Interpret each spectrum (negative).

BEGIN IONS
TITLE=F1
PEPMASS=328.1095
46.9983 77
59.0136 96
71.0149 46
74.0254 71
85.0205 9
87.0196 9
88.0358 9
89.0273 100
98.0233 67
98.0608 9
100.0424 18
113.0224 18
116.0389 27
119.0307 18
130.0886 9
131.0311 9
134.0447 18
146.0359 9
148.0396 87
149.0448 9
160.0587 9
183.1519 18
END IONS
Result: Small ions: 74.0254 C2H4NO2-, 59.0136 C2H3O2-. Possible markers: 74.0254 (glycinate). Eluted at 276 s.

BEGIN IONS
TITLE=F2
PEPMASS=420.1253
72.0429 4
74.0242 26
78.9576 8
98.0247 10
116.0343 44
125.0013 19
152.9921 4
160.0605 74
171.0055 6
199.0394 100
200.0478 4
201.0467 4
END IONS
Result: Small ions: 116.0343 C4H6NO3-, 98.0247 C4H4NO2-, 74.0242 C2H4NO2-. Possible markers: 74.0242 (glycinate). Eluted at 276 s.

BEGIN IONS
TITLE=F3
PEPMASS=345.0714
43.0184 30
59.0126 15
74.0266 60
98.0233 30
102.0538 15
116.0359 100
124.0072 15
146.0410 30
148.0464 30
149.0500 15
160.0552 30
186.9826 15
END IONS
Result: Small ions: 116.0359 C4H6NO3-, 43.0184 C2H3O-. Eluted at 277 s.

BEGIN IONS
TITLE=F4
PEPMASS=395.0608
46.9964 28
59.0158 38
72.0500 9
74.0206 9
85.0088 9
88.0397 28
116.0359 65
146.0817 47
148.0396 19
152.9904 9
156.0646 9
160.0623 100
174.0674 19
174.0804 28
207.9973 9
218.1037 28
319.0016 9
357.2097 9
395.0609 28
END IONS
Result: Small ions: 146.0817 C6H12NO3-, 116.0359 C4H6NO3-, 88.0397 C3H6NO2-. Tentative formulas, best first: C11H16N4O10P- 0.11. Eluted at 277 s.

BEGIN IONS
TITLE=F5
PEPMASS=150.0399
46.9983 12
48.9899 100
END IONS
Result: Tentative composition C4H8NO5-. This scan alone may not settle the call. Much of the strong signal is not assigned to this ion. Eluted at 277 s.

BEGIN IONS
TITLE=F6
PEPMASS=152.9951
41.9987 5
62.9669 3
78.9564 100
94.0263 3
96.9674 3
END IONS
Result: Likely inorganic or metal-containing ion. Eluted at 277 s.

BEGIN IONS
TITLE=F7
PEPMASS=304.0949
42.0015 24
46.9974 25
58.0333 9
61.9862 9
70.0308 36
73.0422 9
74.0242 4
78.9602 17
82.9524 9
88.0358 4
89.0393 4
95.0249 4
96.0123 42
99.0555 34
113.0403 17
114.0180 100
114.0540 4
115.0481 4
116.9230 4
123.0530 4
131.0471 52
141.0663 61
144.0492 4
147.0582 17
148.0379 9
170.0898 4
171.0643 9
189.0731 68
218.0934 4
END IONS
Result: The ion is C11H18N3O5S-. This scan alone may not settle the call. Eluted at 277 s.

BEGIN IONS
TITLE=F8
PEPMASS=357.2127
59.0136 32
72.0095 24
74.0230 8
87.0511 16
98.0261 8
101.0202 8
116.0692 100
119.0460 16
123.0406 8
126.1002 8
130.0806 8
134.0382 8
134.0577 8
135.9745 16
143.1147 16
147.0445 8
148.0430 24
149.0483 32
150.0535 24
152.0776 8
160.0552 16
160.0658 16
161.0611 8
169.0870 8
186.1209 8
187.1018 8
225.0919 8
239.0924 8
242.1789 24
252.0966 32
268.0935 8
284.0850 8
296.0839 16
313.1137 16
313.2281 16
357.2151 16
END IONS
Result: Small ions: 72.0095 C2H2NO2-, 59.0136 C2H3O2-. The spectrum may be mixed. Eluted at 278 s.

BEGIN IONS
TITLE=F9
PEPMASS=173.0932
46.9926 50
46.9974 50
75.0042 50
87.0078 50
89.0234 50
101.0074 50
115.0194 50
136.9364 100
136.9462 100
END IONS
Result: Tentative composition C7H13N2O3-. Much of the strong signal is not assigned to this ion. The spectrum may be mixed. Eluted at 279 s.

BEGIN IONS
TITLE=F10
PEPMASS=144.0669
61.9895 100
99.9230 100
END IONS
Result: Tentative composition C6H10NO3-. This scan alone may not settle the call. The spectrum may be mixed. Eluted at 280 s.

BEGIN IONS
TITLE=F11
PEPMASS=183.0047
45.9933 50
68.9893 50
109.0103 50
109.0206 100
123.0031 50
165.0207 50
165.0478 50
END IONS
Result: Tentative composition C6H3N2O5-. Much of the strong signal is not assigned to this ion. The spectrum may be mixed. Eluted at 281 s.

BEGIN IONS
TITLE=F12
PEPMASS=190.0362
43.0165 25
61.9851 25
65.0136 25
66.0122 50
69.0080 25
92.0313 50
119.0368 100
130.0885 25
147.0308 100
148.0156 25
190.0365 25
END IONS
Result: Losses from the precursor: HNCO to 147.0308. Tentative composition C7H4N5O2-. Eluted at 281 s.

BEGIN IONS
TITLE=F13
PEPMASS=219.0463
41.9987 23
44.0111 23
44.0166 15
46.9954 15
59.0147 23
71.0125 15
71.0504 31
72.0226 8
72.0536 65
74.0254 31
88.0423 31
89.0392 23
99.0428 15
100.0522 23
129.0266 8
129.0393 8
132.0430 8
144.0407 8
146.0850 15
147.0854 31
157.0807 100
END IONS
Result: Small ions: 89.0392 C7H5-, 74.0254 C2H4NO2-, 59.0147 C2H3O2-. Possible markers: 74.0254 (glycinate). The spectrum may be mixed. Eluted at 282 s.

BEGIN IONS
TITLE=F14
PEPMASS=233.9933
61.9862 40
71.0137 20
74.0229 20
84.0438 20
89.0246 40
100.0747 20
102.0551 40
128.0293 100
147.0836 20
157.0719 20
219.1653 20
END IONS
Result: Tentative composition C3H10NO7P2-. Much of the strong signal is not assigned to this ion. Eluted at 282 s.

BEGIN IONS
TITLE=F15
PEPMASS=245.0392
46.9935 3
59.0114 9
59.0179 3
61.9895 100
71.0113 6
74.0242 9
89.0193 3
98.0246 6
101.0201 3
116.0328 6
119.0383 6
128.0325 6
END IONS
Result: Small ions: 74.0242 C2H4NO2-. Eluted at 282 s.

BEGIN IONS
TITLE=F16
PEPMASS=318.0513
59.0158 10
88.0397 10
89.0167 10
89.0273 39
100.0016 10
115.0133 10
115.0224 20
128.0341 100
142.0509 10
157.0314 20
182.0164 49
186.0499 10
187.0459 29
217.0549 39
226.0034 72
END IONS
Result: Small ions: 142.0509 C6H8NO3-, 88.0397 C3H6NO2-. Tentative formulas, best first: C12H11F3N3O2S- 0.08. Eluted at 282 s.

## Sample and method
Species: Homo sapiens
Instrument: ABI Sciex 6600 TripleTOF
Strain: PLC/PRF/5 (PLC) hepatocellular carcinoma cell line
Genotype: circLARP2 knockout
Material: Cultured cells
Sample: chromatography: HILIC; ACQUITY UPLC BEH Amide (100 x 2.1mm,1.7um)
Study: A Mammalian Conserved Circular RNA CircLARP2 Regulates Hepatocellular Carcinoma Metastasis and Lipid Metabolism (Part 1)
